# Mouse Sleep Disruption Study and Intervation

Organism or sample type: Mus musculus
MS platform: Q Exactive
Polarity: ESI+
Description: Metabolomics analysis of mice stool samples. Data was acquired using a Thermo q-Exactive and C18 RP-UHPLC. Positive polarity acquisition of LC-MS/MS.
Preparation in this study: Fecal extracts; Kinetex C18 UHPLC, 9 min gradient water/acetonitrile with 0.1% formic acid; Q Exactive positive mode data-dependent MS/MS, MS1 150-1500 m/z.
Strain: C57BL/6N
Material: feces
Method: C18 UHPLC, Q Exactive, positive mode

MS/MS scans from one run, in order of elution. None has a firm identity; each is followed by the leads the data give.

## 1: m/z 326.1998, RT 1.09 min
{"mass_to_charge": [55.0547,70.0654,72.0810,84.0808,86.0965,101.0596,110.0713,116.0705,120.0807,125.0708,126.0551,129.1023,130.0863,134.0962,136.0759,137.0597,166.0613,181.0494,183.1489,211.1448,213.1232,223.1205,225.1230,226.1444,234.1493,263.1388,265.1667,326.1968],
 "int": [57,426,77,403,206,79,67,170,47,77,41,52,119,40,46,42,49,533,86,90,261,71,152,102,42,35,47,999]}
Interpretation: Low-mass fragments fit 136.0759 C8H10NO+, 120.0807 C8H10N+, 116.0705 C5H10NO2+, 86.0965 C5H12N+, 84.0808 C5H10N+, 72.0810 C4H10N+, 70.0654 C4H8N+, 55.0547 C4H7+. Commonly read as 86.0965 (leucine or isoleucine immonium), 84.0808 (lysine or pipecolate immonium), 70.0654 (proline immonium), though other structures fit. No confident formula. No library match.

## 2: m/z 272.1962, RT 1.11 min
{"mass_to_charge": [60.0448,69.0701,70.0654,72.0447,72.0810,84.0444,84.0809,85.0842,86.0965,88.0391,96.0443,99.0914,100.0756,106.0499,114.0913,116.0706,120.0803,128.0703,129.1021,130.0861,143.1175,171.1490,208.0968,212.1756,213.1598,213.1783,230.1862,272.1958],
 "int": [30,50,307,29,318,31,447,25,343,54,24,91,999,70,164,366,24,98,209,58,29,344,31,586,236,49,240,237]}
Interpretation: Neutral losses: C2H2O to 230.1862, C2H4O2 to 212.1756. Tentatively N-[4-[3-acetamidopropyl(acetyl)amino]butyl]acetamide, CC(=O)NCCCCN(CCCNC(C)=O)C(C)=O (C13H25N3O3, [M+H]+). Class: Carboxylic acids and derivatives.
Possible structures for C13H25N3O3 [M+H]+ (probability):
- N-[4-[3-acetamidopropyl(acetyl)amino]butyl]acetamide, CC(=O)NCCCCN(CCCNC(C)=O)C(C)=O: 0.54
- not listed: 0.46

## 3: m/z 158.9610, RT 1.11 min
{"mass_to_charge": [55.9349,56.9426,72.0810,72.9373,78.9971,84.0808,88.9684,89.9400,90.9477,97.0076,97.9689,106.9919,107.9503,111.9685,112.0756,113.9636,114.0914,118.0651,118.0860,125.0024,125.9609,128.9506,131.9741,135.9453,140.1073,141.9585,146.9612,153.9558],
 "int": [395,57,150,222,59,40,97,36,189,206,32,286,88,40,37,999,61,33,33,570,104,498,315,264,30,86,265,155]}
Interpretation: Reads as inorganic or metal-containing ion.

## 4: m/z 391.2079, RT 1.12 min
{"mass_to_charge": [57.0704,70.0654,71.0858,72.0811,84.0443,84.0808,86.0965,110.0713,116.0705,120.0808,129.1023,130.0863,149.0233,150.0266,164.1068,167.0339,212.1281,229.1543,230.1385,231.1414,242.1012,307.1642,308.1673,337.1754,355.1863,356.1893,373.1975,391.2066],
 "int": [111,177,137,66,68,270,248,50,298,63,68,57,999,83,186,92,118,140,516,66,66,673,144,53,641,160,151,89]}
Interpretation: Neutral losses: H2O to 373.1975, 2 H2O to 355.1863, C6H10O5 to 229.1543. Low-mass fragments fit 116.0705 C5H10NO2+, 86.0965 C5H12N+, 84.0808 C5H10N+, 84.0443 C4H6NO+, 72.0811 C4H10N+, 71.0858 C5H11+, 70.0654 C4H8N+, 57.0704 C4H9+. Commonly read as 86.0965 (leucine or isoleucine immonium), 84.0808 (lysine or pipecolate immonium), 70.0654 (proline immonium), though other structures fit. No confident formula. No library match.

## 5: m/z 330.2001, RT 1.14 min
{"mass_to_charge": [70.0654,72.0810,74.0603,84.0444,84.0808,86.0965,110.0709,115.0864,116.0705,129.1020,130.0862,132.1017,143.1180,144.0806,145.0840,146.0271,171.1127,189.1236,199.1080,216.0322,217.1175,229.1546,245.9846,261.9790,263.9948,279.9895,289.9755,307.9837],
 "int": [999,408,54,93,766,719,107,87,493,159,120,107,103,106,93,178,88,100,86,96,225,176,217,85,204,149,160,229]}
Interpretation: C15H28N3O5+; most likely C15H27N3O5 as [M+H]+. No structure assigned. Class: Carboxylic acids and derivatives.
Possible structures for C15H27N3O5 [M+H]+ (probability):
- Thr-Ile-Pro, CCC(C)C(NC(=O)C(N)C(C)O)C(=O)N1CCCC1C(=O)O: 0.18
- Thr-Pro-Ile, CCC(C)C(NC(=O)C1CCCN1C(=O)C(N)C(C)O)C(=O)O: 0.04
- not listed: 0.78

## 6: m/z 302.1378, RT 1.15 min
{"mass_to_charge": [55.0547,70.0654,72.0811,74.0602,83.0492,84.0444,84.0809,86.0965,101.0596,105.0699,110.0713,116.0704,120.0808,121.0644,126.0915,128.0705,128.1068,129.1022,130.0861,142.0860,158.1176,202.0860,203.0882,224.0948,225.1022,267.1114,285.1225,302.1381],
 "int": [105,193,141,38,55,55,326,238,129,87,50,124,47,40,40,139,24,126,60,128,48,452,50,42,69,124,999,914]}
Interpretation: Low-mass fragments fit 116.0704 C5H10NO2+, 105.0699 C8H9+, 86.0965 C5H12N+, 84.0809 C5H10N+, 84.0444 C4H6NO+, 72.0811 C4H10N+, 70.0654 C4H8N+, 55.0547 C4H7+. Commonly read as 86.0965 (leucine or isoleucine immonium), 84.0809 (lysine or pipecolate immonium), 70.0654 (proline immonium), though other structures fit. No confident formula. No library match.

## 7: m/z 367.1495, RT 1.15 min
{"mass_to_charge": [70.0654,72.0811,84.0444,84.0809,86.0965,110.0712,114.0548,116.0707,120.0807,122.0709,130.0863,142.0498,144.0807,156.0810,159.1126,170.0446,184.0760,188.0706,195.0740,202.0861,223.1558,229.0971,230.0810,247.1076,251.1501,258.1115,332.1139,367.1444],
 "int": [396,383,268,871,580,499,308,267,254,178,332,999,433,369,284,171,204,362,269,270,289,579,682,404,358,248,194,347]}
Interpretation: Neutral losses: H2O + NH3 to 332.1139. C17H23N2O7+; most likely C17H22N2O7 as [M+H]+. No structure assigned.

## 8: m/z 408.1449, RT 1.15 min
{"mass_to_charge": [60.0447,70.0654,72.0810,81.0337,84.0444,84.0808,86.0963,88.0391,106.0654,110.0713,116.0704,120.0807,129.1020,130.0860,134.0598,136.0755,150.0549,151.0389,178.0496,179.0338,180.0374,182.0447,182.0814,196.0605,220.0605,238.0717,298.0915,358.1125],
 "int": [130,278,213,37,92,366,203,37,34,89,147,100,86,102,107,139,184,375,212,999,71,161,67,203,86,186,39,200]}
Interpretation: Low-mass fragments fit 120.0807 C8H10N+, 116.0704 C5H10NO2+, 86.0963 C5H12N+, 84.0808 C5H10N+, 84.0444 C4H6NO+, 72.0810 C4H10N+, 70.0654 C4H8N+, 60.0447 C2H6NO+. Commonly read as 86.0963 (leucine or isoleucine immonium), 84.0808 (lysine or pipecolate immonium), 70.0654 (proline immonium), though other structures fit. Ranked ion formulas (unconfirmed): C23H22NO6+, score 0.26; C20H26NO6S+, score 0.17. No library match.

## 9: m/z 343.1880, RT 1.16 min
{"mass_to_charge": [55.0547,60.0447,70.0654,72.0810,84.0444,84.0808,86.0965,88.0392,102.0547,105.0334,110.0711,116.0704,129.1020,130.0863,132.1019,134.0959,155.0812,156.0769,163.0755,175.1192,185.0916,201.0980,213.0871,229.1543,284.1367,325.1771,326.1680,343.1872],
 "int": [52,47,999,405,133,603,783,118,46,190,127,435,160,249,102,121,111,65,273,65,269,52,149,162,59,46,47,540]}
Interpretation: Low-mass fragments fit 134.0959 C9H12N+, 116.0704 C5H10NO2+, 88.0392 C3H6NO2+, 86.0965 C5H12N+, 84.0808 C5H10N+, 84.0444 C4H6NO+, 72.0810 C4H10N+, 70.0654 C4H8N+. Commonly read as 86.0965 (leucine or isoleucine immonium), 84.0808 (lysine or pipecolate immonium), 70.0654 (proline immonium), though other structures fit. No confident formula. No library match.

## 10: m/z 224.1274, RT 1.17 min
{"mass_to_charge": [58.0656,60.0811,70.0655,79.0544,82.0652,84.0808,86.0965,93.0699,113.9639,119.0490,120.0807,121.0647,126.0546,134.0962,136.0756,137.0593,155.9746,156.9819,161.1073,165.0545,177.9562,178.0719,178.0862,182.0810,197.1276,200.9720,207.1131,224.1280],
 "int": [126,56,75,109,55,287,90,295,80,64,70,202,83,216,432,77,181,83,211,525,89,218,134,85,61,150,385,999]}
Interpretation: Neutral losses: C3H6 to 182.0810, C2H6O to 178.0862, C3H9N to 165.0545. Ion formula C12H18NO3+; adduct and structure open. A better scan would help confirm this.

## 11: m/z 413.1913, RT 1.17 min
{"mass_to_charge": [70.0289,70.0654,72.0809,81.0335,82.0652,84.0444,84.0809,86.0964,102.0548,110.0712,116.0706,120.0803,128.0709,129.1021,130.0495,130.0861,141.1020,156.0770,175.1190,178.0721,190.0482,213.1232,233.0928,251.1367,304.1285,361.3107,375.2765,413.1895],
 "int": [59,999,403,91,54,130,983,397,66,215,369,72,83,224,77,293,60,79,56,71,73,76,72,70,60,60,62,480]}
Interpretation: Low-mass fragments fit 130.0495 C5H8NO3+, 128.0709 C6H10NO2+, 116.0706 C5H10NO2+, 86.0964 C5H12N+, 84.0809 C5H10N+, 84.0444 C4H6NO+, 72.0809 C4H10N+, 70.0654 C4H8N+. Commonly read as 86.0964 (leucine or isoleucine immonium), 84.0809 (lysine or pipecolate immonium), 70.0654 (proline immonium), though other structures fit. No confident formula. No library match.

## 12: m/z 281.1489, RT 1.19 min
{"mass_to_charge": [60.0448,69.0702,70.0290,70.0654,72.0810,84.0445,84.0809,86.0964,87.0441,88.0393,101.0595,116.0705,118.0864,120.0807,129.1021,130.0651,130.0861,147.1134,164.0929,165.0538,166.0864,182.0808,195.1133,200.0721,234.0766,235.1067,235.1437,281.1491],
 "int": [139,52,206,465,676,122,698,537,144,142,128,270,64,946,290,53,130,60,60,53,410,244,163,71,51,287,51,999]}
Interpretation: Neutral losses: C2H6O to 235.1067. [M+H]+ of C14H20N2O4; probably Val-Tyr, CC(C)C(N)C(=O)NC(Cc1ccc(O)cc1)C(=O)O or a near isomer. Class: Carboxylic acids and derivatives.
Possible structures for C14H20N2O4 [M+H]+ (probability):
- Val-Tyr, CC(C)C(N)C(=O)NC(Cc1ccc(O)cc1)C(=O)O: 0.42
- not listed: 0.58

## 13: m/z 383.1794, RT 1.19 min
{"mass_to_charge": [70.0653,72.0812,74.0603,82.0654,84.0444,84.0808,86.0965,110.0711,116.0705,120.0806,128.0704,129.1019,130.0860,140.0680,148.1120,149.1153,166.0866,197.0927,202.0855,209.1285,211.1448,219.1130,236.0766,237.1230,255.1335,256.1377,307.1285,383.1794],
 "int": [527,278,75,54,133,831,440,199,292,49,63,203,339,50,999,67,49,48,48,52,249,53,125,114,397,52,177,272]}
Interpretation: Neutral losses: C6H10O4 to 237.1230. Best ion formula, uncertain: C16H28N2NaO7+. Another ion of the same compound would help confirm this.

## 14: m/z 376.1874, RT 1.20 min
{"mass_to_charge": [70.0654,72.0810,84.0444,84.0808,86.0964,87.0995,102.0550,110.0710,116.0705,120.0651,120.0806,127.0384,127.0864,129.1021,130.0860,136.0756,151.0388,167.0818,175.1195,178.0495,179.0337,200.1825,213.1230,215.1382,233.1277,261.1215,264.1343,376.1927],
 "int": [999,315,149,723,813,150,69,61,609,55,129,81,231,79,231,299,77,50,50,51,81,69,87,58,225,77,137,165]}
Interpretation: Low-mass fragments fit 120.0806 C8H10N+, 116.0705 C5H10NO2+, 102.0550 C4H8NO2+, 86.0964 C5H12N+, 84.0808 C5H10N+, 84.0444 C4H6NO+, 72.0810 C4H10N+, 70.0654 C4H8N+. Commonly read as 86.0964 (leucine or isoleucine immonium), 84.0808 (lysine or pipecolate immonium), 70.0654 (proline immonium), though other structures fit. Ranked ion formulas (unconfirmed): C19H26N3O5+, score 0.10. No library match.

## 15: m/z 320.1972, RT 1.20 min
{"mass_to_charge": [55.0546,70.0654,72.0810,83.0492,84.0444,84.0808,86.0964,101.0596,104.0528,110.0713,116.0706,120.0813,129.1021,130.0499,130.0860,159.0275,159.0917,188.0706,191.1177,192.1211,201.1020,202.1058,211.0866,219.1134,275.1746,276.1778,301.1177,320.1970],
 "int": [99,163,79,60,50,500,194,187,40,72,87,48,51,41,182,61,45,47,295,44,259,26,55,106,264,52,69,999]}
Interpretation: Low-mass fragments fit 120.0813 C8H10N+, 116.0706 C5H10NO2+, 86.0964 C5H12N+, 84.0808 C5H10N+, 84.0444 C4H6NO+, 72.0810 C4H10N+, 70.0654 C4H8N+, 55.0546 C4H7+. Commonly read as 86.0964 (leucine or isoleucine immonium), 84.0808 (lysine or pipecolate immonium), 70.0654 (proline immonium), though other structures fit. Ranked ion formulas (unconfirmed): C17H26N3O3+, score 0.16. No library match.

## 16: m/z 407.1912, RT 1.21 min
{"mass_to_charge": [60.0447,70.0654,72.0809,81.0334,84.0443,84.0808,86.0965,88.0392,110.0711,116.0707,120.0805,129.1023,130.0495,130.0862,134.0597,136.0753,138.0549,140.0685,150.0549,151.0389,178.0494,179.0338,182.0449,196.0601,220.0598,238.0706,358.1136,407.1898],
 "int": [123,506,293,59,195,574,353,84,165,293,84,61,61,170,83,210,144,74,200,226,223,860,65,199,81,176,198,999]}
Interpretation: Low-mass fragments fit 116.0707 C5H10NO2+, 88.0392 C3H6NO2+, 86.0965 C5H12N+, 84.0808 C5H10N+, 84.0443 C4H6NO+, 72.0809 C4H10N+, 70.0654 C4H8N+, 60.0447 C2H6NO+. Commonly read as 86.0965 (leucine or isoleucine immonium), 84.0808 (lysine or pipecolate immonium), 84.0443 (glutamate or glutamine fragment), though other structures fit. Ranked ion formulas (unconfirmed): C19H27N4O6+, score 0.12. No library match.

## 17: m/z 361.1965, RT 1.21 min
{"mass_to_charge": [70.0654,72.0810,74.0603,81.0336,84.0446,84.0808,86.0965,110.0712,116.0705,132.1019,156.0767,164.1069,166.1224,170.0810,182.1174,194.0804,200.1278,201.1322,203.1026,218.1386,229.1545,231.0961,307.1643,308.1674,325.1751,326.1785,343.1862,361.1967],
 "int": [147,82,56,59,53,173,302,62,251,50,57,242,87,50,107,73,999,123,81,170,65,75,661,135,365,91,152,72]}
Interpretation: Neutral losses: H2O to 343.1862, 2 H2O to 325.1751, 3 H2O to 307.1643. C16H29N2O7+; most likely C16H28N2O7 as [M+H]+. No structure assigned.

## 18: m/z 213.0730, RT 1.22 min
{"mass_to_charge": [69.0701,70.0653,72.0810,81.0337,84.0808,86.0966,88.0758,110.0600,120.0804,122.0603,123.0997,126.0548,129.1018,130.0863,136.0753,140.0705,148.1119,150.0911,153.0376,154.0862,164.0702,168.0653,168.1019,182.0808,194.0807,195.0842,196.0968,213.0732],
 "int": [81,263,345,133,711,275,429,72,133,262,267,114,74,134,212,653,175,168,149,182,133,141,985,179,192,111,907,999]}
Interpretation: Best ion formula, uncertain: C6H14KN4O2+. This spectrum alone may not be enough to confirm it.

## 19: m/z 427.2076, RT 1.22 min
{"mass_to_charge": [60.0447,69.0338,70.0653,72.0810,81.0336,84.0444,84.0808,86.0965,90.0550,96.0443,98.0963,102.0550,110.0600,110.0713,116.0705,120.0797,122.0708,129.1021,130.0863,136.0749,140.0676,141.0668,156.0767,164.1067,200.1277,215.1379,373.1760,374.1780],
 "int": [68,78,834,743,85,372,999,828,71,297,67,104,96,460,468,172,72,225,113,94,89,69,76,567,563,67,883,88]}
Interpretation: Neutral losses: 3 H2O to 373.1760. Low-mass fragments fit 116.0705 C5H10NO2+, 102.0550 C4H8NO2+, 86.0965 C5H12N+, 84.0808 C5H10N+, 84.0444 C4H6NO+, 72.0810 C4H10N+, 70.0653 C4H8N+, 69.0338 C4H5O+. Commonly read as 86.0965 (leucine or isoleucine immonium), 84.0808 (lysine or pipecolate immonium), 84.0444 (glutamate or glutamine fragment), though other structures fit. Ranked ion formulas (unconfirmed): C19H28N6NaO4+, score 0.26; C20H31N2O8+, score 0.15. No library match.
